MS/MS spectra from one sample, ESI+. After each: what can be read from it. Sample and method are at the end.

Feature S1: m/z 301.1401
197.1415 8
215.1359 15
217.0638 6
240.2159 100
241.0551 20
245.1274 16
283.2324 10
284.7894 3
Ion formula C16H22NaO4+; adduct and structure open. Another ion of the same compound would help confirm this. Elutes at 26.9 min.

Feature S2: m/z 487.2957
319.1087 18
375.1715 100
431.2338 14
Tentatively CC(C)(C)c1cc2c(c(C(C)(C)C)c1)OP(=O)(O)Oc1c(cc(C(C)(C)C)cc1C(C)(C)C)C2 (C29H43O4P, [M+H]+). Elutes at 27.2 min.
Peak formulas, by exact mass: 431.2338 C25H36O4P+ loss of C4H8; 375.1715 C21H28O4P+ loss of C8H16; 319.1087 C17H20O4P+ loss of C12H24
Candidates for C29H43O4P [M+H]+, with the chance of each: CC(C)(C)c1cc2c(c(C(C)(C)C)c1)OP(=O)(O)Oc1c(cc(C(C)(C)C)cc1C(C)(C)C)C2 0.54; CC(C)(C)c1ccc2c(C(C)(C)C)c1Cc1c(C(C)(C)C)ccc(c1C(C)(C)C)OP(=O)(O)O2 0.04; COP1(=O)Oc2c(cc(C(C)(C)C)cc2C(C)(C)C)-c2cc(C(C)(C)C)cc(C(C)(C)C)c2O1 0.04; CC(C)(C)c1cc2c(c(C(C)(C)C)c1)Cc1c(cc(C(C)(C)C)cc1C(C)(C)C)OP(=O)(O)O2 0.04; none of these 0.34

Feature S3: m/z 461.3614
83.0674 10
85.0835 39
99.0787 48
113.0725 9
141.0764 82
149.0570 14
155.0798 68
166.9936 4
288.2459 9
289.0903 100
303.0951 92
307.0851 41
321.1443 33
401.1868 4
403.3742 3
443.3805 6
Best ion formula, uncertain: C29H49O4+. This scan alone may not settle the call. Some main peaks are unassigned, so the spectrum may be mixed. Elutes at 27.3 min.

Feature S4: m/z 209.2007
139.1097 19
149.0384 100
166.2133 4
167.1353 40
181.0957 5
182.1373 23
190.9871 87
Ion formula C13H25N2+; adduct and structure open. This scan alone may not settle the call. Some main peaks are unassigned, so the spectrum may be mixed. Elutes at 26.1 min.

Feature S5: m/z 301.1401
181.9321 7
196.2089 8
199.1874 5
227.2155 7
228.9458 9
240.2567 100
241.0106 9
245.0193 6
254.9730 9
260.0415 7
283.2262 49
Ion formula C16H22NaO4+; adduct and structure open. Another ion of the same compound would help confirm this. Elutes at 25.2 min.

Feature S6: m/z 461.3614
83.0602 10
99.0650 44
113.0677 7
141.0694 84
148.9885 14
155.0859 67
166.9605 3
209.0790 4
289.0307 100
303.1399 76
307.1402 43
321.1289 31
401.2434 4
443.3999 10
Best ion formula, uncertain: C29H49O4+. Another ion of the same compound would help confirm this. Some main peaks are unassigned, so the spectrum may be mixed. Elutes at 26.6 min.

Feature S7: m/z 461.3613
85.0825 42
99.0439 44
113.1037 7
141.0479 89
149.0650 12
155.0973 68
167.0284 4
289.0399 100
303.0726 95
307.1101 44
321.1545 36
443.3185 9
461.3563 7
Best ion formula, uncertain: C29H49O4+. This scan alone may not settle the call. Some main peaks are unassigned, so the spectrum may be mixed. Elutes at 27.7 min.

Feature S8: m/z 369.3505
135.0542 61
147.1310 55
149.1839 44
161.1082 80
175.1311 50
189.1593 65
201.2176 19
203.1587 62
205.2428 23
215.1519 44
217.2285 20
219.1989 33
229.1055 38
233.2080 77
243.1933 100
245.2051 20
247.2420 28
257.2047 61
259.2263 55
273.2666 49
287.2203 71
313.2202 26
Ion formula C27H45+; adduct and structure open. This scan alone may not settle the call. Some main peaks are unassigned, so the spectrum may be mixed. Elutes at 27.3 min.

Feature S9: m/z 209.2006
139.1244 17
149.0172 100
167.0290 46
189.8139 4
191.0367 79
Ion formula C13H25N2+; adduct and structure open. This scan alone may not settle the call. Some main peaks are unassigned, so the spectrum may be mixed. Elutes at 25.6 min.

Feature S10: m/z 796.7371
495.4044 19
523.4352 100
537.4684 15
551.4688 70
Best ion formula, uncertain: C49H98NO6+. Some main peaks are unassigned, so the spectrum may be mixed. Elutes at 27.6 min.

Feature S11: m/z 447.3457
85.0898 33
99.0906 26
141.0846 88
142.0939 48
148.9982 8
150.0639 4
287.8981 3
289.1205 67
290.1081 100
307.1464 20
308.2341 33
Best ion formula, uncertain: C28H47O4+. This scan alone may not settle the call. Some main peaks are unassigned, so the spectrum may be mixed. Elutes at 26.7 min.

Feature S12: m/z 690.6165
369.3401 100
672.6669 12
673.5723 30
Best ion formula, uncertain: C47H80NO2+. This scan alone may not settle the call. Elutes at 28.0 min.

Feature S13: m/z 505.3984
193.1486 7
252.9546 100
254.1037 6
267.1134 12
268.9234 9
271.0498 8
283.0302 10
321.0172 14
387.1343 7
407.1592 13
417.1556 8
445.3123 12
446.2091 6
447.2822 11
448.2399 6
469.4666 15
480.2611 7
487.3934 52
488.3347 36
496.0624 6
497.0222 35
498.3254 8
Best ion formula, uncertain: C30H53N2O4+. This scan alone may not settle the call. Some main peaks are unassigned, so the spectrum may be mixed. Elutes at 27.7 min.

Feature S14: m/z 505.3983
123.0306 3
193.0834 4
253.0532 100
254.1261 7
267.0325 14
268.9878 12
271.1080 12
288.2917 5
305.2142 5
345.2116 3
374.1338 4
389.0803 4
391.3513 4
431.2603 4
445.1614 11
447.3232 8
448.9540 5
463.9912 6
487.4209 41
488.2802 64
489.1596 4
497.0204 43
Best ion formula, uncertain: C30H53N2O4+. This scan alone may not settle the call. Elutes at 27.2 min.

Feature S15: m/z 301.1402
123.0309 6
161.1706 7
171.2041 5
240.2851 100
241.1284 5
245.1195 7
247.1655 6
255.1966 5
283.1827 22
Ion formula C16H22NaO4+; adduct and structure open. Another ion of the same compound would help confirm this. Elutes at 25.6 min.

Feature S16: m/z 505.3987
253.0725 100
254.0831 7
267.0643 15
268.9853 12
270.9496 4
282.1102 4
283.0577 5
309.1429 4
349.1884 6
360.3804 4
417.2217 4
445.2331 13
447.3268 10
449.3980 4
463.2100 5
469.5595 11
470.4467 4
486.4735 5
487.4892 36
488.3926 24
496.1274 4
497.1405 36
Best ion formula, uncertain: C30H53N2O4+. This scan alone may not settle the call. Elutes at 26.6 min.

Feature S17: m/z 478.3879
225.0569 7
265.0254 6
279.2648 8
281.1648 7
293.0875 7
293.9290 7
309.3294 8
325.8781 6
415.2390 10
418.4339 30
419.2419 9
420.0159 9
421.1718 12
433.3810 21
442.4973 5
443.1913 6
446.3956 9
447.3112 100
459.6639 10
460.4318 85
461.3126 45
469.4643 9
Best ion formula, uncertain: C29H52NO4+. This scan alone may not settle the call. Some main peaks are unassigned, so the spectrum may be mixed. Elutes at 27.8 min.

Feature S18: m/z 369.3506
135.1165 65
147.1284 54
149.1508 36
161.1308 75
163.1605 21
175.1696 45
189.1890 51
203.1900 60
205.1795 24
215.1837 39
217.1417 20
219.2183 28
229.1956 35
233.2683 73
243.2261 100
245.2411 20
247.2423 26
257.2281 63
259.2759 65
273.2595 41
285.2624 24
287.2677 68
Best ion formula, uncertain: C27H45+. This scan alone may not settle the call. Some main peaks are unassigned, so the spectrum may be mixed. Elutes at 26.7 min.

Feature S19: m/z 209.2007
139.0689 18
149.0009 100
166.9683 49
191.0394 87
Ion formula C13H25N2+; adduct and structure open. This scan alone may not settle the call. Some main peaks are unassigned, so the spectrum may be mixed. Elutes at 27.4 min.

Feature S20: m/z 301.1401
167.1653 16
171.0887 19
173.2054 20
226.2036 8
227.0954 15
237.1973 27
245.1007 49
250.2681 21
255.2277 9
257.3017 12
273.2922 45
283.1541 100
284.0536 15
Best ion formula, uncertain: C16H22NaO4+. This scan alone may not settle the call. Elutes at 26.1 min.

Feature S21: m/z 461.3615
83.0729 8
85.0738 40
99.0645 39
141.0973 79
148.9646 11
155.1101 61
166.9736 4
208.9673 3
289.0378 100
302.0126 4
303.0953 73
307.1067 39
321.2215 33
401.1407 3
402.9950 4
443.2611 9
Best ion formula, uncertain: C29H49O4+. This scan alone may not settle the call. Some main peaks are unassigned, so the spectrum may be mixed. Elutes at 26.1 min.

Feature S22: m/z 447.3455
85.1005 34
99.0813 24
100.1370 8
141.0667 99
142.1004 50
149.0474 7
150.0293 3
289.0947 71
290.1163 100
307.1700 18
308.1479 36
Best ion formula, uncertain: C28H47O4+. This scan alone may not settle the call. Some main peaks are unassigned, so the spectrum may be mixed. Elutes at 27.6 min.

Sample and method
MS platform: LTQ Velos ETD
Run type: pooled QC
Method: lipidomics LC-MS/MS positive mode
Project: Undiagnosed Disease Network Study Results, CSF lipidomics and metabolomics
